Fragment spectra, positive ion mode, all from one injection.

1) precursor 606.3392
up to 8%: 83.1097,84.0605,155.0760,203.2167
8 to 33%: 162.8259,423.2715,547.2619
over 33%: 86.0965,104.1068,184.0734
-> By mass alone: 104.1068 C5H14NO+, 86.0965 C5H12N+. Often a marker: 104.1068 (choline); isomers are possible. Observed at 4.1 min.

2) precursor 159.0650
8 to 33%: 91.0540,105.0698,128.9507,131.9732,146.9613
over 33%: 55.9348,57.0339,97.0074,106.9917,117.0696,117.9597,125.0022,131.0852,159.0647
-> Tentative composition C7H11O4+. A better scan would help confirm this. Observed at 4.1 min.

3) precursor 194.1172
up to 8%: 71.9520,81.0334,107.0492 [C7H7O+ (C4H9NO lost)],136.0473
8 to 33%: 58.0655 [C3H8N+ (C8H8O2 lost)]
over 33%: 135.0438 [C8H7O2+ (C3H9N lost)],194.1172 [C11H16NO2+ precursor]
-> [M]+ of C11H16NO2; best candidate, uncertain: (4-carboxyphenyl)methyl-trimethylazanium, C[N+](C)(C)Cc1ccc(C(=O)O)cc1. Confidence 0.57. Observed at 4.1 min.
Candidates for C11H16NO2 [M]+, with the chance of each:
57% (4-carboxyphenyl)methyl-trimethylazanium, C[N+](C)(C)Cc1ccc(C(=O)O)cc1
6% (3-carboxyphenyl)methyl-trimethylazanium, C[N+](C)(C)Cc1cccc(C(=O)O)c1
37% something else

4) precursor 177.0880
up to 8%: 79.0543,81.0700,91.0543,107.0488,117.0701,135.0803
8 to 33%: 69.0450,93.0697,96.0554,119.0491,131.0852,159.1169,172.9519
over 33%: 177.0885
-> Tentative composition C7H9N6+. The call may need more than this one scan. Observed at 4.1 min.

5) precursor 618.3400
up to 8%: 125.0000 [C2H6O4P+],142.0058,152.1010,218.9522,227.1455
8 to 33%: 70.0652 [C4H8N+]
over 33%: 86.0963 [C5H12N+],104.1068 [C5H14NO+],184.0731 [C5H15NO4P+]
-> A weak lead: PC 22:4;O2, C30H52NO10P, [M+H]+. A better scan would help confirm this. Confidence 0.51. Observed at 4.1 min.

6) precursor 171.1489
up to 8%: 107.9502,129.0696,143.0856,148.0182
8 to 33%: 55.0546 [C4H7+ (C5H12N2O lost)],83.0855 [C6H11+ (C3H8N2O lost)],88.9525,89.9397,125.9609,130.9662
over 33%: 72.0446 [C3H6NO+ (C6H13N lost)],89.0708 [C3H9N2O+ (C6H10 lost)],148.9769,171.1490 [C9H19N2O+ precursor]
-> [M+H]+ of C9H18N2O; best candidate, uncertain: 3-Cyclohexyl-1,1-dimethylurea, CN(C)C(=O)NC1CCCCC1. Confidence 0.59. Observed at 4.2 min.
Candidates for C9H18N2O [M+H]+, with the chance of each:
59% 3-Cyclohexyl-1,1-dimethylurea, CN(C)C(=O)NC1CCCCC1
41% something else

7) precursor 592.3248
up to 8%: 117.1395,120.0754,124.9999 [C2H6O4P+],140.0681,234.9165,542.8241,553.7174
8 to 33%: 86.0967 [C5H12N+]
over 33%: 104.1069 [C5H14NO+],184.0732 [C5H15NO4P+]
-> Likely formula C28H50NO10P ([M+H]+, ion C28H51NO10P+). A better scan would help confirm this. Confidence 0.80. Observed at 4.2 min.
Candidates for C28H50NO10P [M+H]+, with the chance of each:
13% 2-(prostaglandin H2)-glycero-3-phosphocholine, CCCCCC(O)C=CC1C2CC(OO2)C1CC=CCCCC(=O)OC(CO)COP(=O)([O-])OCC[N+](C)(C)C
9% 2-(prostaglandin E2)-glycero-3-phosphocholine, CCCCCC(O)C=CC1C(O)CC(=O)C1CC=CCCCC(=O)OC(CO)COP(=O)([O-])OCC[N+](C)(C)C
78% something else

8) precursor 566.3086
up to 8%: 91.9130,357.9692
8 to 33%: 86.0963 [C5H12N+]
over 33%: 104.1069 [C5H14NO+],184.0732 [C5H15NO4P+]
-> Tentative composition C26H49NO10P+. Confidence 0.63. Observed at 4.2 min.

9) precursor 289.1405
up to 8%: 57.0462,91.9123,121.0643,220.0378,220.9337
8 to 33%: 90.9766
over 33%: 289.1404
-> Tentative composition C15H22NaO4+. A better scan would help confirm this. Observed at 4.2 min.

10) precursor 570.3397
up to 8%: 52.0298,72.0809 [C4H10N+],149.1658,153.1236,176.1702,205.9908
8 to 33%: 86.0965 [C5H12N+]
over 33%: 104.1067 [C5H14NO+],184.0731 [C5H15NO4P+]
-> A weak lead: LPC 18:1;O3, C26H52NO10P, [M+H]+. Confidence 0.94. Observed at 4.2 min.

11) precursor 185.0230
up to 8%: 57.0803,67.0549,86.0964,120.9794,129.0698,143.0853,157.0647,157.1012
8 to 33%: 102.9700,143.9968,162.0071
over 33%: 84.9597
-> Probably not a sample metabolite as such: calcium adduct ion, CaC5H9N2O3+. Confidence 0.93. Observed at 4.3 min.

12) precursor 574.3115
up to 8%: 62.0603,67.0544,184.0743,196.0068,233.1300,342.8555,392.2492,516.2459,574.3196
8 to 33%: 86.0965 [C5H12N+],146.9815 [C2H5NaO4P+]
over 33%: 104.1068 [C5H14NO+],391.2452 [C21H36NaO5+ (C5H14NO4P lost)],515.2367 [C23H41NaO9P+ (C3H9N lost)]
-> A weak lead: LPC 18:2;O2, C26H50NO9P, [M+Na]+. Confidence 0.80. Observed at 4.3 min.

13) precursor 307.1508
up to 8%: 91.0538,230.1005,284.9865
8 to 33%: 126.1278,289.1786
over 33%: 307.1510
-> Tentative composition C15H24NaO5+. Another ion of the same compound would help confirm this. Observed at 4.3 min.

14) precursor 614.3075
8 to 33%: 345.4037
over 33%: 86.0963 [C5H12N+],104.1070 [C5H14NO+],184.0731 [C5H15NO4P+]
-> Tentative composition C30H49NO10P+. Class: Glycerophospholipids. Confidence 0.90. Observed at 4.3 min.

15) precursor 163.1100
up to 8%: 79.0543 [C6H7+ (C5H8O lost)],91.0541,93.0697,100.0243,107.0855,116.9660,131.9742
8 to 33%: 113.9635,139.9821,140.0298
over 33%: 105.0334 [C7H5O+ (C4H10 lost)],107.0491 [C7H7O+ (C4H8 lost)],135.0803 [C9H11O+ (C2H4 lost)],163.1116 [C11H15O+ precursor]
-> Likely formula C11H14O ([M+H]+, ion C11H15O+). Confidence 0.87. Observed at 4.4 min.

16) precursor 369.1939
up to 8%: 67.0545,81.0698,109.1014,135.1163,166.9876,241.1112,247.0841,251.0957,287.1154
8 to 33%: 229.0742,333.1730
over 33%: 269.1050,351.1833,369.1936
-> Mass differences fit H2O to 351.1833, 2 H2O to 333.1730. By mass alone: 135.1163 C10H15+, 109.1014 C8H13+, 81.0698 C6H9+, 67.0545 C5H7+. Candidate ion formulas, none certain: C16H33O7S+ (71% of fragment height). Observed at 4.4 min.

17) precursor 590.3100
up to 8%: 51.0108,77.9823,124.9996 [C2H6O4P+],273.1331,439.0640
8 to 33%: 86.0964 [C5H12N+],104.1068 [C5H14NO+]
over 33%: 184.0730 [C5H15NO4P+]
-> Tentative composition C28H49NO10P+. Confidence 0.51. Observed at 4.4 min.
Candidates, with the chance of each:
7% 2-(prostaglandin G2)-glycero-3-phosphocholine, CCCCCC(C=CC1C2CC(OO2)C1CC=CCCCC(=O)OC(CO)COP(=O)([O-])OCC[N+](C)(C)C)OO as [M+H-H2O]+
4% CCC=CCC(O)C=CC1C2CC(OO2)C1CC=CCCCC(=O)OC(CO)COP(=O)([O-])OCC[N+](C)(C)C as [M+H]+ (in silico)
89% something else

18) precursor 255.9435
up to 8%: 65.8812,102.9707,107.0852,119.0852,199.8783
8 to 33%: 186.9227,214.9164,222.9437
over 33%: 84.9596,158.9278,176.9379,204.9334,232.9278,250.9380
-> Likely inorganic or metal-containing ion. Confidence 0.80. Observed at 4.4 min.

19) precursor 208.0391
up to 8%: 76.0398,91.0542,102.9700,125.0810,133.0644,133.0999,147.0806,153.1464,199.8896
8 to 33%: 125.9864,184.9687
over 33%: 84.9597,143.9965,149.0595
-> Likely inorganic or metal-containing ion. Confidence 0.80. Observed at 4.4 min.

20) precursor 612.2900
up to 8%: 67.9788,184.0734,496.8752
8 to 33%: 86.0963 [C5H12N+],429.2231,553.2159 [C25H39NaO10P+ (C3H9N lost)]
over 33%: 104.1069 [C5H14NO+]
-> Tentative composition C28H48NNaO10P+. Confidence 0.66. Observed at 4.5 min.

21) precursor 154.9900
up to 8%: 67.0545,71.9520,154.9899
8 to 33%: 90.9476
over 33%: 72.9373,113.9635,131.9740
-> Likely inorganic or metal-containing ion. Confidence 0.80. Observed at 4.6 min.

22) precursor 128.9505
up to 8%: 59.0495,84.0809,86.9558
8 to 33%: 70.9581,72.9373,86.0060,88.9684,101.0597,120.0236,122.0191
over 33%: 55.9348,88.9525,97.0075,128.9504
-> Likely inorganic or metal-containing ion. Confidence 0.80. Observed at 4.6 min.

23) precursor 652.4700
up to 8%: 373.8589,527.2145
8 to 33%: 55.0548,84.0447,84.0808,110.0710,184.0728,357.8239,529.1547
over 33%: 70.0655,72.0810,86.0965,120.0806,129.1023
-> By mass alone: 129.1023 C6H13N2O+, 120.0806 C8H10N+, 110.0710 C5H8N3+, 86.0965 C5H12N+, 84.0808 C5H10N+, 84.0447 C4H6NO+, 72.0810 C4H10N+, 70.0655 C4H8N+, 55.0548 C4H7+. Often a marker: 120.0806 (phenylalanine immonium), 110.0710 (histidine immonium), 84.0808 (lysine or pipecolate immonium); isomers are possible. Observed at 4.6 min.

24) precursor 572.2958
up to 8%: 146.9814 [C2H5NaO4P+],184.0730,236.2683,239.0594,385.7748,401.2213,406.2097,481.3141,492.9181
8 to 33%: 86.0963 [C5H12N+],389.2306,513.2233 [C23H39NaO9P+ (C3H9N lost)]
over 33%: 104.1069 [C5H14NO+]
-> Tentative composition C26H48NNaO9P+. Confidence 0.56. Observed at 4.6 min.

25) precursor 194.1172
up to 8%: 71.9520,84.9597,107.0490 [C7H7O+ (C4H9NO lost)],136.0469
8 to 33%: 58.0656 [C3H8N+ (C8H8O2 lost)]
over 33%: 135.0439 [C8H7O2+ (C3H9N lost)],194.1173 [C11H16NO2+ precursor]
-> [M]+ of C11H16NO2; best candidate, uncertain: (4-carboxyphenyl)methyl-trimethylazanium, C[N+](C)(C)Cc1ccc(C(=O)O)cc1. Confidence 0.57. Observed at 4.6 min.
Candidates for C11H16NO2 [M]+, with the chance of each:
57% (4-carboxyphenyl)methyl-trimethylazanium, C[N+](C)(C)Cc1ccc(C(=O)O)cc1
6% (3-carboxyphenyl)methyl-trimethylazanium, C[N+](C)(C)Cc1cccc(C(=O)O)c1
37% something else

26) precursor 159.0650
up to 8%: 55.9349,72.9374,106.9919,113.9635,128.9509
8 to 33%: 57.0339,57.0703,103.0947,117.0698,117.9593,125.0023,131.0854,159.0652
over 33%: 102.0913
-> Tentative composition C7H11O4+. A better scan would help confirm this. Observed at 4.7 min.

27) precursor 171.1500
up to 8%: 55.0547 [C4H7+ (C5H12N2O lost)],129.0698,143.0854,148.0185
8 to 33%: 83.0856 [C6H11+ (C3H8N2O lost)],88.9524,89.9398,107.9501,125.9607,130.9664
over 33%: 72.0446 [C3H6NO+ (C6H13N lost)],89.0709 [C3H9N2O+ (C6H10 lost)],148.9769,171.1490 [C9H19N2O+ precursor]
-> [M+H]+ of C9H18N2O; best candidate, uncertain: 3-Cyclohexyl-1,1-dimethylurea, CN(C)C(=O)NC1CCCCC1. Confidence 0.59. Observed at 4.7 min.
Candidates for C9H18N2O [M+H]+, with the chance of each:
59% 3-Cyclohexyl-1,1-dimethylurea, CN(C)C(=O)NC1CCCCC1
41% something else

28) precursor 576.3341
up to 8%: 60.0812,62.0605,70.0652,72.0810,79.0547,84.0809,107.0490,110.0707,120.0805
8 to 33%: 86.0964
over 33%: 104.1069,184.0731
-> By mass alone: 104.1069 C5H14NO+, 86.0964 C5H12N+, 70.0652 C4H8N+. Often a marker: 104.1069 (choline); isomers are possible. Candidate ion formulas, none certain: C26H51NNaO11+ (97% of fragment height); C32H50NO6S+ (92% of fragment height). Observed at 4.7 min.

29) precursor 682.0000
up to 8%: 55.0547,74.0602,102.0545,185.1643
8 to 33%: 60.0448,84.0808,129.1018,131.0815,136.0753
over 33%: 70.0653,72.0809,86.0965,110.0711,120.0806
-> By mass alone: 136.0753 C8H10NO+, 131.0815 C5H11N2O2+, 120.0806 C8H10N+, 110.0711 C5H8N3+, 102.0545 C4H8NO2+, 86.0965 C5H12N+, 84.0808 C5H10N+, 74.0602 C3H8NO+, 72.0809 C4H10N+, 70.0653 C4H8N+, 60.0448 C2H6NO+. Often a marker: 120.0806 (phenylalanine immonium), 110.0711 (histidine immonium), 86.0965 (leucine or isoleucine immonium); isomers are possible. Observed at 4.7 min.

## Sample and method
Organism: Mus musculus
MS platform: Q Exactive
Preparation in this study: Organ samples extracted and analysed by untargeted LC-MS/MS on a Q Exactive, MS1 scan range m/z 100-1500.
Material: trachea
Sex: female
Title: ABX 3D Mouse Plates 22-28
Keywords: 3DMouse
